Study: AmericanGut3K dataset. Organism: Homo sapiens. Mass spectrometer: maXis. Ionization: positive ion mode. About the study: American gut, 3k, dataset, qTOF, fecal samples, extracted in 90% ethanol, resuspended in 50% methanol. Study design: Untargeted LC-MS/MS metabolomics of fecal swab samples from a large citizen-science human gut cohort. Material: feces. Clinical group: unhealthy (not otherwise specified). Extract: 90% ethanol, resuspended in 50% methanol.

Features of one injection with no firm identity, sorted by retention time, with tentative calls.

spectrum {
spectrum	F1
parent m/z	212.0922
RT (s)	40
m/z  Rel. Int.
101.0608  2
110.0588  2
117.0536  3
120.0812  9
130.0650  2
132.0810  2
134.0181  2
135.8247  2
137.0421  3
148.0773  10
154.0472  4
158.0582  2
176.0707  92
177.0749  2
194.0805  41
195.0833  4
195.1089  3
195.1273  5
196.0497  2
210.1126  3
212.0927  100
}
[M+H]+ of C10H13NO4; best candidate, uncertain: CC(O)CNc1cc(C(=O)O)ccc1O. Class: Benzene and substituted derivatives. Estimated probability 0.69.
Assigned peaks: 212.0927 precursor; 194.0805 C10H12NO3+; 176.0707 C10H10NO2+; 120.0812 C8H10N+
Candidates for C10H13NO4 [M+H]+, with the chance of each: CC(O)CNc1cc(C(=O)O)ccc1O: 0.69; none of these: 0.31

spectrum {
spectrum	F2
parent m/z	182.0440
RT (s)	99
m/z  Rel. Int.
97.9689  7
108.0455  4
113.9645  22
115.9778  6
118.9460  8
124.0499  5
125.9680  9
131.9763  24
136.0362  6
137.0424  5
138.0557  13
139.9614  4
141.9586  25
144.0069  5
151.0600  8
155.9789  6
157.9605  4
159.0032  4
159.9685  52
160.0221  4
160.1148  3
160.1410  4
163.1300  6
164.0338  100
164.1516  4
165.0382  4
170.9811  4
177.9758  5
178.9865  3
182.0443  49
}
Composition C8H8NO4+; not identified further. This scan alone may not settle the call.

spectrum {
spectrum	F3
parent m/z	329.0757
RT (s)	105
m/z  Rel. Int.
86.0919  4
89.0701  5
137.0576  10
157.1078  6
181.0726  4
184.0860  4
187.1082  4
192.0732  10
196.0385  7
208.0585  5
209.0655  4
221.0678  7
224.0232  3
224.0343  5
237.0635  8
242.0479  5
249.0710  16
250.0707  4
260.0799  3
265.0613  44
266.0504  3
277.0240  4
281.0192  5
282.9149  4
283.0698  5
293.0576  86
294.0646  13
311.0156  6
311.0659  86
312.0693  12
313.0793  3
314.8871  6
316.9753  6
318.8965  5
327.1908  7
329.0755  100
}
Ion formula probably C16H13N2O6+. This scan alone may not settle the call. Estimated probability 0.61.
Assigned peaks: 329.0755 precursor; 311.0659 C16H11N2O5+; 294.0646 C16H10N2O4+•; 283.0698 C15H11N2O4+; 265.0613 C15H9N2O3+

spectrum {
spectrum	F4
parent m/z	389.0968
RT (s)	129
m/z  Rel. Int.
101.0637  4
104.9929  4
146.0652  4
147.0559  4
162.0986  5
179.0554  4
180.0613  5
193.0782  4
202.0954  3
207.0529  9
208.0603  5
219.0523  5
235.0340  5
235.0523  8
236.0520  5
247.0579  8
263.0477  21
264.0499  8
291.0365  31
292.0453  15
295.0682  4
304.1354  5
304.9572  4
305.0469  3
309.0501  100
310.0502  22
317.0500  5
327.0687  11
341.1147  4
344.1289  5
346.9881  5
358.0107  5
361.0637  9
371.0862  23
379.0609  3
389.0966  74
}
Likely formula C18H16N2O8 ([M+H]+, ion C18H17N2O8+). Estimated probability 0.83.
Assigned peaks: 389.0966 precursor; 371.0862 C18H15N2O7+; 309.0501 C16H9N2O5+; 292.0453 C13H10NO7+; 291.0365 C13H9NO7+•; 235.0340 C10H7N2O5+; 208.0603 C10H10NO4+; 179.0554 C6H11O6+

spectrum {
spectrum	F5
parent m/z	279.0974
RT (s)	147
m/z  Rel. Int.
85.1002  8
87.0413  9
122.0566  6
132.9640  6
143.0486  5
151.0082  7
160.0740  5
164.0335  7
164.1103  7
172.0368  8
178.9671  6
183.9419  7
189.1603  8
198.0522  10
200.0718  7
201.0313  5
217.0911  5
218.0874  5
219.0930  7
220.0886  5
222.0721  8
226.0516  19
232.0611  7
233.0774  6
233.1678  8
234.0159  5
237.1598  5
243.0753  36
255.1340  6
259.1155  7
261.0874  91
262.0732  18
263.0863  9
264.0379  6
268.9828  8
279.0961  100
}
Likely formula C13H14N2O5 ([M+H]+, ion C13H15N2O5+). Estimated probability 0.83.
Assigned peaks: 279.0961 precursor; 261.0874 C13H13N2O4+; 243.0753 C13H11N2O3+; 232.0611 C12H10NO4+; 200.0718 C12H10NO2+; 198.0522 C9H10O5+•; 164.0335 C8H6NO3+; 143.0486 C10H7O+

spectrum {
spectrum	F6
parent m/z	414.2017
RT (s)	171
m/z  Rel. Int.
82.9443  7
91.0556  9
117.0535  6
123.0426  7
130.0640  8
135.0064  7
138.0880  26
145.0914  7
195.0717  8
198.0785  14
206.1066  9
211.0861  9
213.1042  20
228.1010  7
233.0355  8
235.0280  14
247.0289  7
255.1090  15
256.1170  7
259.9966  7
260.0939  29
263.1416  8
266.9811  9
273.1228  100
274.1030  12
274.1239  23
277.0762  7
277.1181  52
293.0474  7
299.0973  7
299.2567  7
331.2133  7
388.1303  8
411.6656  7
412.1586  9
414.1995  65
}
Ion formula probably C22H28N3O5+. Estimated probability 0.58.
Assigned peaks: 414.1995 precursor; 277.1181 C14H17N2O4+; 273.1228 C15H17N2O3+; 256.1170 C12H18NO5+; 255.1090 C12H17NO5+•; 228.1010 C14H14NO2+; 211.0861 C13H11N2O+; 198.0785 C12H10N2O+•; 138.0880 C3H12N3O3+; 130.0640 C9H8N+
Candidates for C22H27N3O5 [M+H]+, with the chance of each: COc1cc2c(=O)c(C(=O)O)cn(C3CC3)c2c(OC)c1N1CC2CCCNC2C1: 0.20; none of these: 0.80

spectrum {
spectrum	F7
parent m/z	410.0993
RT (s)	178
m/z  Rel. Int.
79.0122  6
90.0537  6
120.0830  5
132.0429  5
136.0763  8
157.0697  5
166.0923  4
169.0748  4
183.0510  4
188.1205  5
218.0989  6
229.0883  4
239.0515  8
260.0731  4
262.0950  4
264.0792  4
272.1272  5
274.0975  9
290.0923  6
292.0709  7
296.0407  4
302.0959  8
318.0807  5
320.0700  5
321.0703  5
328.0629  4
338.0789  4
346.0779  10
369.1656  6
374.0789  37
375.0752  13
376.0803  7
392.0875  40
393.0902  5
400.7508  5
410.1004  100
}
Likely formula C20H15N3O7 ([M+H]+, ion C20H16N3O7+). This scan alone may not settle the call. Estimated probability 0.84.
Assigned peaks: 410.1004 precursor; 392.0875 C20H14N3O6+; 374.0789 C20H12N3O5+; 346.0779 C16H14N2O7+•; 321.0703 C14H13N2O7+; 296.0407 C15H8N2O5+•; 292.0709 C16H10N3O3+; 290.0923 C17H12N3O2+; 274.0975 C17H12N3O+; 264.0792 C17H12O3+•; 229.0883 C17H11N+•; 169.0748 C11H9N2+; 136.0763 C8H10NO+

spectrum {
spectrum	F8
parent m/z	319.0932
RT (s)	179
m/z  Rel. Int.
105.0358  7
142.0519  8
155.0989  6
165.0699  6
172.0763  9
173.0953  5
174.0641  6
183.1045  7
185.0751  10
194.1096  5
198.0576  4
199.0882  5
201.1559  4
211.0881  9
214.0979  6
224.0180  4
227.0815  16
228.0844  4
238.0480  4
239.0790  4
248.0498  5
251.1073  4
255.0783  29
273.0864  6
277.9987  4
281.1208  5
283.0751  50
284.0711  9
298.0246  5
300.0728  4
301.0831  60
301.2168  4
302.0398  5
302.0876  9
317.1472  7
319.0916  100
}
Ion formula probably C15H15N2O6+. This scan alone may not settle the call. Estimated probability 0.73.
Assigned peaks: 319.0916 precursor; 301.0831 C15H13N2O5+; 273.0864 C14H13N2O4+; 227.0815 C13H11N2O2+; 224.0180 C9H6NO6+; 214.0979 C14H14O2+•; 183.1045 C13H13N+•; 173.0953 C12H13O+; 172.0763 C11H10NO+; 165.0699 C13H9+; 142.0519 C9H6N2+•

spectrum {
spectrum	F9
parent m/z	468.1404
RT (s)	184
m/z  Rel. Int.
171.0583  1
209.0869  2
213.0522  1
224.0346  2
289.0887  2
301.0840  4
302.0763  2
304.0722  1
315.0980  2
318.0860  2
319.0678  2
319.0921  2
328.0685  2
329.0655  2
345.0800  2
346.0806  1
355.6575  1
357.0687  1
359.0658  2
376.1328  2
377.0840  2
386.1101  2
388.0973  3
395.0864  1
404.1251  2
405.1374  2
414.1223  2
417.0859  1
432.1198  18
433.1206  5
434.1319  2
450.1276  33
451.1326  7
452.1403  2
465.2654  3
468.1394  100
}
Neutral losses: H2O to 450.1276, 2 H2O to 432.1198. Formula: undetermined. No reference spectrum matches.

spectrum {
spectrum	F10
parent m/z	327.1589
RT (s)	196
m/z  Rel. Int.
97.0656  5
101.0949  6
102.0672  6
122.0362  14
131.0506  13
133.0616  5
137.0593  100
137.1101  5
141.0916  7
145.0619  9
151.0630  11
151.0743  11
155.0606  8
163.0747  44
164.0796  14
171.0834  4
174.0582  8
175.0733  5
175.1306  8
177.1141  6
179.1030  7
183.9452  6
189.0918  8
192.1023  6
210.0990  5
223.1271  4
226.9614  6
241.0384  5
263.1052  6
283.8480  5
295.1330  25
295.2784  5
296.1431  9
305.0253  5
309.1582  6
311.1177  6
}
Likely formula C20H22O4 ([M+H]+, ion C20H23O4+). Estimated probability 0.84.
Assigned peaks: 295.1330 C19H19O3+; 263.1052 C18H15O2+; 189.0918 C12H13O2+; 163.0747 C10H11O2+; 151.0743 C9H11O2+; 141.0916 C8H13O2+; 137.0593 C8H9O2+; 122.0362 C7H6O2+•; 97.0656 C6H9O+
Candidates for C20H26O6 [M+H-2H2O]+, with the chance of each: Secoisolariciresinol, COc1cc(CC(CO)C(CO)Cc2ccc(O)c(OC)c2)ccc1O: 0.16; none of these: 0.84

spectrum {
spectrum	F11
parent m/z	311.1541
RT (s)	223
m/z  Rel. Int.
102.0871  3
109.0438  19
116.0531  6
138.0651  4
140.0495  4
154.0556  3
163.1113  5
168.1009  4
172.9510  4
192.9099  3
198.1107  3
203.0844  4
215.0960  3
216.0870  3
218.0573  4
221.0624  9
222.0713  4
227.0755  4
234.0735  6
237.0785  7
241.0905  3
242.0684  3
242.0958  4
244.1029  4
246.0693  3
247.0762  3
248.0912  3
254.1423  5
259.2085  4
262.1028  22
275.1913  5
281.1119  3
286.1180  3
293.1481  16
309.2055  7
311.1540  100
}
[M+H]+ of C19H19FN2O; best candidate, uncertain: N-desmethyl-citalopram, CNCCCC1(c2ccc(F)cc2)OCc2cc(C#N)ccc21.

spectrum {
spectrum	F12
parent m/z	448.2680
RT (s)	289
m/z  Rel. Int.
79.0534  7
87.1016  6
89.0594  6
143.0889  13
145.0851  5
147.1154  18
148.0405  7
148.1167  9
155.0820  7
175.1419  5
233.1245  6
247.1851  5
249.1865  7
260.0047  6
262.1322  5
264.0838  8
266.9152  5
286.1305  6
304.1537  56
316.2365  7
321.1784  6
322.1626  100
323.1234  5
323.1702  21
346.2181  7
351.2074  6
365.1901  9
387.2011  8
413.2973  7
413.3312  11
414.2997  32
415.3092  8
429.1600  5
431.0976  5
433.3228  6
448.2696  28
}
Fragments with one fitting formula: 89.0594 C4H9O2+, 79.0534 C6H7+. Formula: undetermined. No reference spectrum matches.

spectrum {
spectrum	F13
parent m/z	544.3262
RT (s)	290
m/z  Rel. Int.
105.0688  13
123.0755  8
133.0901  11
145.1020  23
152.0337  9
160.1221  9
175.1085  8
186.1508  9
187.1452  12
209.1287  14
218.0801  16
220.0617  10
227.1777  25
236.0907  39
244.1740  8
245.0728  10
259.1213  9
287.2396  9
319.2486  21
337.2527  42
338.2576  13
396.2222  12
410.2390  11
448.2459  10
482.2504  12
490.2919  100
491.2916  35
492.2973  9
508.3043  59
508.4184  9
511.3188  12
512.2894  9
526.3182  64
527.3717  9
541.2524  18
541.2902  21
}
Ion formula probably C31H46NO7+. Class: Steroids and steroid derivatives. Estimated probability 0.84.
Assigned peaks: 526.3182 C31H44NO6+; 508.3043 C31H42NO5+; 482.2504 C28H36NO6+; 448.2459 C28H34NO4+; 337.2527 C24H33O+; 319.2486 C17H35O5+; 236.0907 C12H14NO4+; 220.0617 C11H10NO4+; 218.0801 C12H12NO3+; 152.0337 C7H6NO3+; 145.1020 C11H13+; 105.0688 C8H9+

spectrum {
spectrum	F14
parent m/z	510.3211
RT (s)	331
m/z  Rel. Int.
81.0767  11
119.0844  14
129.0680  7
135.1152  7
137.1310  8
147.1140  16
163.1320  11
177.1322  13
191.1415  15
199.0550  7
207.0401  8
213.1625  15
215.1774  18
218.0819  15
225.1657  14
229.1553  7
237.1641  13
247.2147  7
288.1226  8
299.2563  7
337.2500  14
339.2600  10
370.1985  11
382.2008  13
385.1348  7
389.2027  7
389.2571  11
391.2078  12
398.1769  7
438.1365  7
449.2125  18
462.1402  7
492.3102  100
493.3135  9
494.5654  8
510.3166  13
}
Likely formula C31H45NO6 ([M+H-H2O]+, ion C31H44NO5+). This scan alone may not settle the call. Estimated probability 0.77.
Assigned peaks: 510.3166 precursor; 492.3102 C31H42NO4+; 389.2571 C23H35NO4+•; 382.2008 C23H28NO4+; 299.2563 C18H35O3+; 288.1226 C16H18NO4+; 237.1641 C18H21+; 218.0819 C12H12NO3+; 213.1625 C16H21+; 163.1320 C8H19O3+; 119.0844 C9H11+
Candidates for C31H45NO6 [M+H-H2O]+, with the chance of each: CC(CCC(=O)Nc1ccc(O)c(C(=O)O)c1)C1CCC2C3CCC4CC(O)CCC4(C)C3CC(O)C12C (in silico): 0.13; none of these: 0.87

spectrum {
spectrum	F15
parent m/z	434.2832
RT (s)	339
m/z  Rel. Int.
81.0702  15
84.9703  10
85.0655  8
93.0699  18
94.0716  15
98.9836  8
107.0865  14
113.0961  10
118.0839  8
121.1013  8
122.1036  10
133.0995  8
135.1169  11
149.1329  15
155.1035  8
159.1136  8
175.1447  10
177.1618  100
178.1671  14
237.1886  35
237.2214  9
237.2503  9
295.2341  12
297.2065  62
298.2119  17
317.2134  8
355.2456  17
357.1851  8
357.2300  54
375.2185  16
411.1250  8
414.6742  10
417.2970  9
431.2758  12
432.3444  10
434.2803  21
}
Fragments with one fitting formula: 149.1329 C11H17+, 135.1169 C10H15+, 121.1013 C9H13+, 107.0865 C8H11+, 93.0699 C7H9+, 85.0655 C5H9O+, 81.0702 C6H9+. Formula: undetermined. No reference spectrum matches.

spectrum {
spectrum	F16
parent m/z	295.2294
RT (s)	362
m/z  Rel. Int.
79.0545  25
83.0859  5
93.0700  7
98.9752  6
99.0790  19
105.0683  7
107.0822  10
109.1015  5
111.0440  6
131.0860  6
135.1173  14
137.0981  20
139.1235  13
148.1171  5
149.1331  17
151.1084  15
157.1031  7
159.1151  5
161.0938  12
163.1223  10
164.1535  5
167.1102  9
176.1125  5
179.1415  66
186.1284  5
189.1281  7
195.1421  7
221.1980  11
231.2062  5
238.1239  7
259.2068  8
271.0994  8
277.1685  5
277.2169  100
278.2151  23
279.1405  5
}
Fragments with one fitting formula: 93.0700 C7H9+, 79.0545 C6H7+. Formula: undetermined. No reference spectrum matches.

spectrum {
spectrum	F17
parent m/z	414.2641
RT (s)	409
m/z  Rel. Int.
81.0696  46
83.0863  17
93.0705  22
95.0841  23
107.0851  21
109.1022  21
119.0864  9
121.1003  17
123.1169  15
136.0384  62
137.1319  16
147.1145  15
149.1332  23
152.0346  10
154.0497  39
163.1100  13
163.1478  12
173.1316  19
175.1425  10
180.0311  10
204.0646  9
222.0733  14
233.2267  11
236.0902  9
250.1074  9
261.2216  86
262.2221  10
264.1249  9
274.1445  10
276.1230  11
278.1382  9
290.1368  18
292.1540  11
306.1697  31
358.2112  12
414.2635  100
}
Probably FA 18:3 amide of 5-aminosalicylic acid, C25H35NO4, as [M+H]+. Estimated probability 0.70.
Assigned peaks: 414.2635 precursor; 306.1697 C17H24NO4+; 292.1540 C16H22NO4+; 290.1368 C16H20NO4+; 278.1382 C15H20NO4+; 276.1230 C15H18NO4+; 274.1445 C16H20NO3+; 261.2216 C18H29O+; 250.1074 C13H16NO4+; 236.0902 C12H14NO4+; 233.2267 C17H29+; 204.0646 C11H10NO3+; 173.1316 C13H17+; 163.1478 C12H19+; 154.0497 C7H8NO3+; 152.0346 C7H6NO3+; 149.1332 C11H17+; 137.1319 C10H17+; 136.0384 C7H6NO2+; 123.1169 C9H15+; 121.1003 C9H13+; 119.0864 C9H11+; 107.0851 C8H11+; 93.0705 C7H9+; 83.0863 C6H11+; 81.0696 C6H9+
